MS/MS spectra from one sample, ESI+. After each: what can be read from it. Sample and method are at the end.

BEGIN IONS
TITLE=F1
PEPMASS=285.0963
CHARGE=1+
70.0655 42 C4H8N+
72.0812 14 C4H10N+
84.0810 35 C5H10N+
110.0715 80 C5H8N3+
112.8960 13
156.0770 39 C6H10N3O2+
185.0927 20 C8H13N2O3+
241.1036 12
267.0859 31 C9H16KN4O3+ (loss of H2O)
285.0963 100 C9H18KN4O4+ (precursor)
END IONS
C9H18KN4O4+; most likely C9H18N4O4 as [M+K]+. No structure assigned. Likely class: Carboxylic acids and derivatives. This ion alone may not settle the call. Observed at 15 s.

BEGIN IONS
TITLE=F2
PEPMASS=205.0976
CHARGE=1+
90.9768 16
116.0530 9
126.0555 11 C6H8NO2+ (loss of C5H5N)
144.0808 8 C10H10N+ (loss of CH3NO2)
146.0603 68 C9H8NO+ (loss of C2H5NO)
147.0638 7
163.9404 8
188.0711 100 C11H10NO2+ (loss of NH3)
189.0744 9
205.0972 13 C11H13N2O2+ (precursor)
END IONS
[M+H]+ of C11H12N2O2, probably Tryptophan, NC(Cc1c[nH]c2ccccc12)C(=O)O. This scan alone may not settle the call. Observed at 100 s.
Structure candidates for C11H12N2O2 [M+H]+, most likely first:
- Tryptophan, NC(Cc1c[nH]c2ccccc12)C(=O)O, p=0.74
- none of these, p=0.26

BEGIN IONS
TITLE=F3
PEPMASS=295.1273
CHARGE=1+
84.0445 26 C4H6NO+
86.0966 23 C5H12N+
120.0811 94 C8H10N+
136.0763 9 C8H10NO+
166.0865 74 C9H12NO2+
231.1133 18 C13H15N2O2+ (loss of CH2O2 + H2O)
260.1031 35
277.1188 16 C14H17N2O4+ (loss of H2O)
278.1137 100
279.1177 13
END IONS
Ion formula probably C14H19N2O5+. Observed at 108 s.

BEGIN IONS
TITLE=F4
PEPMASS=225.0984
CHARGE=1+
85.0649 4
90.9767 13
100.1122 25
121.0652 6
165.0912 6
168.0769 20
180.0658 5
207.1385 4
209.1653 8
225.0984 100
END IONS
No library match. No formula scored well. Small ions: 168.0769 C7H10N3O2+, 121.0652 C8H9O+, 100.1122 C6H14N+, 85.0649 C5H9O+. Observed at 112 s.

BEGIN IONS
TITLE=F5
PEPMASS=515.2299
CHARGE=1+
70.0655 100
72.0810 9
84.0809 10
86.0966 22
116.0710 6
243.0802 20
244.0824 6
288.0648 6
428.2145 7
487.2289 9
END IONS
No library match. No formula scored well. Small ions: 116.0710 C5H10NO2+, 86.0966 C5H12N+, 84.0809 C5H10N+, 72.0810 C4H10N+, 70.0655 C4H8N+. Commonly read as 86.0966 (leucine or isoleucine immonium), 70.0655 (proline immonium), though other structures fit. Observed at 122 s.

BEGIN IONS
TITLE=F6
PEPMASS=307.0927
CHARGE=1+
70.0655 61 C4H8N+
72.0811 40 C4H10N+
84.0810 36 C5H10N+
86.0966 100
120.0810 33 C8H10N+
129.1026 43
130.0654 28 C9H8N+
157.0763 49 C10H9N2+
158.0603 58 C10H8NO+
175.0870 29 C10H11N2O+
END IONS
The ion is C14H15N2O6+. This ion alone may not settle the call. Observed at 131 s.

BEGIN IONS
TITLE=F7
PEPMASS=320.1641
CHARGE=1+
70.0655 47 C4H8N+
86.0966 99 C5H12N+
104.0529 22 C4H10NS+
113.0712 38 C5H9N2O+
127.0869 29 C6H11N2O+
133.0322 17 C5H9O2S+
143.1183 100 C7H15N2O+
150.0588 39 C5H12NO2S+
155.0817 19 C7H11N2O2+
171.1130 26 C8H15N2O2+
END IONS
C13H26N3O4S+; most likely C13H25N3O4S as [M+H]+. No structure assigned. This scan alone may not settle the call. Observed at 134 s.
Structure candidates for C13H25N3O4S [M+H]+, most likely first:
- Gly-Leu-Met, CSCCC(NC(=O)C(CC(C)C)NC(=O)CN)C(=O)O, p=0.19
- Gly-Ile-Met, CCC(C)C(NC(=O)CN)C(=O)NC(CCSC)C(=O)O, p=0.04
- none of these, p=0.77

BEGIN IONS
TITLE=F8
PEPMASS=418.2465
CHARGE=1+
72.0811 32 C4H10N+
77.0056 16
86.0966 100 C5H12N+
95.0161 45
145.0684 34
147.0475 76
187.1084 16 C8H15N2O3+
188.0712 22 C11H10NO2+
189.0948 21
205.0977 14 C11H13N2O2+
END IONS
C21H32N5O4+; most likely C21H31N5O4 as [M+H]+. No structure assigned. Likely class: Diazinanes. This scan alone may not settle the call. Observed at 157 s.
Structure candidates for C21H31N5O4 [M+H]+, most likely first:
- O=C1CC2(CCCC2)C(O)C(=O)N1CCCCN1CCN(c2ncc(O)cn2)CC1, p=0.31
- O=C1CC2(CCCC2)C(C(=O)NCCCCN2CCN(c3ncc(O)cn3)CC2)O1 (in silico), p=0.06
- none of these, p=0.63

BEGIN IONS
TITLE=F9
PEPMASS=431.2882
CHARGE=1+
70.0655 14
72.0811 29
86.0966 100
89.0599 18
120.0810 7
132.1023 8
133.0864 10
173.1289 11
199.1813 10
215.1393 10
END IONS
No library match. No formula scored well. Small ions: 173.1289 C8H17N2O2+, 133.0864 C6H13O3+, 132.1023 C6H14NO2+, 120.0810 C8H10N+, 89.0599 C4H9O2+, 86.0966 C5H12N+, 72.0811 C4H10N+, 70.0655 C4H8N+. Commonly read as 89.0599 (polyethylene glycol unit), 86.0966 (leucine or isoleucine immonium), though other structures fit. Observed at 157 s.

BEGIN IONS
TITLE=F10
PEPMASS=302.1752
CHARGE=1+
124.0761 24 C7H10NO+
173.0604 7 C11H9O2+
180.1023 100 C10H14NO2+
181.1056 8
201.0552 65 C12H9O3+
202.0586 13
216.1022 19 C13H14NO2+ (loss of C5H10O)
270.1491 30 C17H20NO2+ (loss of CH4O)
271.1527 8
302.1753 80 C18H24NO3+ (precursor)
END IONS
C18H24NO3+; most likely C18H23NO3 as [M+H]+. No structure assigned. Observed at 216 s.
Structure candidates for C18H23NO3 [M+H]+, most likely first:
- 5-(1,3-benzodioxol-5-yl)-N-hexylpenta-2,4-dienamide, CCCCCCNC(=O)C=CC=Cc1ccc2c(c1)OCO2, p=0.13
- CC(C)CCCNC(=O)C=CC=Cc1ccc2c(c1)OCO2 (in silico), p=0.10
- CC(C)N(C(=O)C=CC=Cc1ccc2c(c1)OCO2)C(C)C, p=0.04
- 5-(1,3-benzodioxol-5-yl)-N,N-dipropylpenta-2,4-dienamide, CCCN(CCC)C(=O)C=CC=Cc1ccc2c(c1)OCO2, p=0.04
- none of these, p=0.69

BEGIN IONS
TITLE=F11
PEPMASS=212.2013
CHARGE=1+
81.0702 17 C6H9+
83.0859 14 C6H11+
88.0759 42 C4H10NO+
91.8897 13
93.0703 13 C7H9+
95.0857 30 C7H11+
107.0859 13 C8H11+
109.1016 14 C8H13+
141.1393 15
212.2016 100 C13H26NO+ (precursor)
END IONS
Ion formula probably C13H26NO+. Observed at 224 s.

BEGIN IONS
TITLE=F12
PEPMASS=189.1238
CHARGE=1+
59.0497 16 C3H7O+
72.0811 3 C4H10N+
84.0809 3 C5H10N+
91.8891 3
113.1076 16 C6H13N2+ (loss of C2H4O3)
119.0859 3
125.0963 2
130.0656 3
149.0235 5
189.1239 100 C8H17N2O3+ (precursor)
END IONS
C8H17N2O3+; most likely C8H16N2O3 as [M+H]+. No structure assigned. Observed at 228 s.

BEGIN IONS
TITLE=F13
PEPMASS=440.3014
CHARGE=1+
93.0700 16 C7H9+
145.1015 15 C11H13+
209.1327 28 C16H17+
333.2216 27
351.2325 54 C24H31O2+ (loss of H11NO4)
352.2357 21
369.2428 100 C24H33O3+ (loss of H9NO3)
370.2459 26
387.2537 65 C24H35O4+ (loss of 2 H2O + NH3)
388.2568 20
END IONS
C24H42NO6+; most likely C24H38O6 as [M+NH4]+. No structure assigned. Likely class: Steroids and steroid derivatives. Observed at 233 s.
Structure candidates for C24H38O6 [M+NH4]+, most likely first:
- CC(CCC(=O)O)C1CCC2C3C(=O)C(O)C4CC(O)CCC4(C)C3CC(O)C12C, p=0.15
- CC(CCC(=O)O)C1CCC2C3C(O)CC4CC(O)CCC4(C)C3C(=O)C(O)C12C, p=0.11
- CC(CCC(=O)O)C1CCC2C3C(O)CC4CC(=O)C(O)CC4(C)C3CC(O)C12C, p=0.05
- none of these, p=0.69

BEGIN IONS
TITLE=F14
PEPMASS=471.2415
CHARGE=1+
81.0701 44 C6H9+
107.0858 47 C8H11+
109.1014 35 C8H13+
121.1016 34 C9H13+
145.1017 52 C11H13+
147.1171 42 C11H15+
215.1797 42 C16H23+
309.2579 87 C23H33+
355.2637 100
407.2255 52 C23H35O4S+ (loss of CH2O2 + H2O)
END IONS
The ion is C24H39O7S+. Likely class: Steroids and steroid derivatives. Observed at 236 s.
Structure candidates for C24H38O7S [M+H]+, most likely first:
- CC(CCC(=O)O)C1CCC2C3CCC4CC(OS(=O)(=O)O)CCC4(C)C3CC(=O)C12C (in silico), p=0.13
- none of these, p=0.87

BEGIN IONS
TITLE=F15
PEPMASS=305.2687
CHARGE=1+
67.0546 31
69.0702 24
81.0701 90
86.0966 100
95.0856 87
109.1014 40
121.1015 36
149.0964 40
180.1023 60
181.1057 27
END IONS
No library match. No formula scored well. Small ions: 95.0856 C7H11+, 86.0966 C5H12N+, 81.0701 C6H9+, 69.0702 C5H9+, 67.0546 C5H7+. Commonly read as 86.0966 (leucine or isoleucine immonium), though other structures fit. Observed at 249 s.

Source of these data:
Source: Homo sapiens
Instrument: Q Exactive
Preparation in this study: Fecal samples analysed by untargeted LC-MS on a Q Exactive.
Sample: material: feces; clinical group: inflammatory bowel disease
Title: IBD Stool Samples Metabolomics
